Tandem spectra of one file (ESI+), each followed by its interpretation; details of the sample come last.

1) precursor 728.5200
599.503  1000 <C39H67O4+>; 316.915  80
300.298  70; 167.957  64
137.132  66 <C10H17+>; 135.039  62
115.059  54; 107.885  56
99.065  68; 95.086  123 <C7H11+>
81.070  138 <C6H9+>
Annotation: Tentatively CCCCCC=CCC=CCCCCCCCC(=O)OCC(COP(=O)(O)OC)OC(=O)CCCCCCCC=CCC=CCCCCC or a related isomer (C40H71O8P, [M+NH4]+). This scan alone may not settle the call. Retention 7.5 min.
Structure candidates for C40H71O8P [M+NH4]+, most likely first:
- CCCCCC=CCC=CCCCCCCCC(=O)OCC(COP(=O)(O)OC)OC(=O)CCCCCCCC=CCC=CCCCCC 68%
- none of these 32%

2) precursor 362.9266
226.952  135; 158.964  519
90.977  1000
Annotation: Likely salt cluster ion: C5H5O10Na6+. Retention 7.5 min.

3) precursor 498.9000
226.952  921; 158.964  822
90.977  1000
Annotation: Likely salt cluster ion: C7H3O10F6Na6+. Retention 7.6 min.

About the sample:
Sample origin: Zea mays
Acquired on: Q-Exactive
Preparation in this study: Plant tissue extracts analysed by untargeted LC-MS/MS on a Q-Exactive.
Treatment: uninoculated control
Time: time point T4
Material: root
Dataset: Corn Time Laps II
Tags: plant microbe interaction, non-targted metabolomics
